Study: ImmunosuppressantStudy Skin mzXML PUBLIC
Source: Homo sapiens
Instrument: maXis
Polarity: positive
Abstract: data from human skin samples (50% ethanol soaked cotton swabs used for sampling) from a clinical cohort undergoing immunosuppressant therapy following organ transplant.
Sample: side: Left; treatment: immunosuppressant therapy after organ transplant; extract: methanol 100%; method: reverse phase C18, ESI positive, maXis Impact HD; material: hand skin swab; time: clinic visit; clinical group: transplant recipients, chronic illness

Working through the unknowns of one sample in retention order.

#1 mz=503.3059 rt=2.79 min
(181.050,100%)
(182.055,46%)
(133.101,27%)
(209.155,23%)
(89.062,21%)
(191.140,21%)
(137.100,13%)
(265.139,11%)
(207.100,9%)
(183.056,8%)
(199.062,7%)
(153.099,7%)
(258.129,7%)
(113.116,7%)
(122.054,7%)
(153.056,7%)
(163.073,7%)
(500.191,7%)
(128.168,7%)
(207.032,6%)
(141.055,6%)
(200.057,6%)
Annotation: Likely undecaethylene glycol, OCCOCCOCCOCCOCCOCCOCCOCCOCCOCCOCCO (C22H46O12, [M+H]+). Likely class: Organooxygen compounds. This scan alone may not settle the call.
Candidates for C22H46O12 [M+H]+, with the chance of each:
  87% undecaethylene glycol, OCCOCCOCCOCCOCCOCCOCCOCCOCCOCCOCCO
  13% other
Peaks:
  133.101: C10H13+
  141.055: C7H9O3+
  181.050: C9H9O4+
  209.155: C13H21O2+

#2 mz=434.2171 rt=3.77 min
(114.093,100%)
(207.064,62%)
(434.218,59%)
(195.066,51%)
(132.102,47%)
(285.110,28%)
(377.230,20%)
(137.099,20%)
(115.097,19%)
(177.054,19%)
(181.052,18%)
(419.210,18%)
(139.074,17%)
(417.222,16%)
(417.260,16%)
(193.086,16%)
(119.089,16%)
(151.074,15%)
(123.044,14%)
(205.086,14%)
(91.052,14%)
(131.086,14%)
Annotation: Ion formula C23H32NO7+; adduct and structure open.

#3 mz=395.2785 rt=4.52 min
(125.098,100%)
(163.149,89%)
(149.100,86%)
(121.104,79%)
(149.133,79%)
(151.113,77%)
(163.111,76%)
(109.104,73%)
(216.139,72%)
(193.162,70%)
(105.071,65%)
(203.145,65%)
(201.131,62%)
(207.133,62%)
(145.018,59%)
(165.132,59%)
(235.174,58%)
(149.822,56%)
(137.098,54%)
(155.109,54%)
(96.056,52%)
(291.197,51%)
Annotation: Tentative composition C23H39O5+.

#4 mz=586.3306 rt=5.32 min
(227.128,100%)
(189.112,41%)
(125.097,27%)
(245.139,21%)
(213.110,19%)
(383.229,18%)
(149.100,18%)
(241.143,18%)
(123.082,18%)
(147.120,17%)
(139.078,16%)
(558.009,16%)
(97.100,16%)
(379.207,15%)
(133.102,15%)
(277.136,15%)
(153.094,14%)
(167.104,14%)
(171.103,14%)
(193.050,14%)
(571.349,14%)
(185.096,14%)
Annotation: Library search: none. No formula scored well. Fragments with one fitting formula: 125.097 C8H13O+.

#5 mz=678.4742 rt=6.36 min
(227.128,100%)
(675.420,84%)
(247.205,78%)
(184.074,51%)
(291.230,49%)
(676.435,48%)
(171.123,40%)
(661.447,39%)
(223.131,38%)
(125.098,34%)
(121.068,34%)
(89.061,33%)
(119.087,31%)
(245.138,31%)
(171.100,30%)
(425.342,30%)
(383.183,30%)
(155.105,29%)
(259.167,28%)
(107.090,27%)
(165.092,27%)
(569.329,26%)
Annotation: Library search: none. No formula scored well. Precursor loses NH3 to 661.447. Fragments with one fitting formula: 89.061 C4H9O2+. Commonly read as 89.061 (polyethylene glycol unit), though other structures fit.

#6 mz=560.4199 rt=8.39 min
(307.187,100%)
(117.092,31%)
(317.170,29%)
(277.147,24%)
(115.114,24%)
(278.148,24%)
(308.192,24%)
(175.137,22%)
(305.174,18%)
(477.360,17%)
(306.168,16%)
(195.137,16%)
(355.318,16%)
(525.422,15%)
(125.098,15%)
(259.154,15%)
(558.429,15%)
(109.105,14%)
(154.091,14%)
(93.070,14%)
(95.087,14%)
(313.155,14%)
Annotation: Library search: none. No formula scored well. Fragments with one fitting formula: 93.070 C7H9+.

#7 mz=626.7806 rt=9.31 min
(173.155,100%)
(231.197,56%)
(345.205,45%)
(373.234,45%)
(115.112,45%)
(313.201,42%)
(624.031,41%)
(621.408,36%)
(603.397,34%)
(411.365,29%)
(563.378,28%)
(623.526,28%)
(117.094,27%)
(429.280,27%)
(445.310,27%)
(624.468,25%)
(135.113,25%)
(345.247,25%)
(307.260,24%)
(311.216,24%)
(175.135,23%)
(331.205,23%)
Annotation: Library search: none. No formula scored well. Fragments with one fitting formula: 135.113 C5H15N2O2+, 115.112 C7H15O+.

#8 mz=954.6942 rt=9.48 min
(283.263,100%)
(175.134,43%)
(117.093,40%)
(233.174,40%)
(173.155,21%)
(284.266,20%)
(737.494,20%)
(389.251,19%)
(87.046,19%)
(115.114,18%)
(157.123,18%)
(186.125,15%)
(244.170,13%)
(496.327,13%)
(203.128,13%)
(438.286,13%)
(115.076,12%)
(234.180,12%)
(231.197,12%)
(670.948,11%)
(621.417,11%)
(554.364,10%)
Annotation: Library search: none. No formula scored well. Fragments with one fitting formula: 157.123 C9H17O2+, 115.076 C6H11O2+.

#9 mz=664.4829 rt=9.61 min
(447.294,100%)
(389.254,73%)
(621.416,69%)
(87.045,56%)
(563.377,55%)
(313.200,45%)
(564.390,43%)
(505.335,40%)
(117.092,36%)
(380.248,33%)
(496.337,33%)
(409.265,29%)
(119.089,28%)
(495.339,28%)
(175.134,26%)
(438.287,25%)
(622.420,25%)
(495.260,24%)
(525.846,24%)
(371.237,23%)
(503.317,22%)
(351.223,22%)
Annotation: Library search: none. No formula scored well. Fragments with one fitting formula: 117.092 C6H13O2+.

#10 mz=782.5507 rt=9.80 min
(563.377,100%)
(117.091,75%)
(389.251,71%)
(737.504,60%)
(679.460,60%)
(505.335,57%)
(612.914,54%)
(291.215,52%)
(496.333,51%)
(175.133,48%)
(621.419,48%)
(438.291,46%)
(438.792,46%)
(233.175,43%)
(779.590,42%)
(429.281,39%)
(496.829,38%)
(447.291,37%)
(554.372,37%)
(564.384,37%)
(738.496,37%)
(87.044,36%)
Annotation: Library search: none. No formula scored well. Fragments with one fitting formula: 117.091 C6H13O2+, 87.044 C4H7O2+.
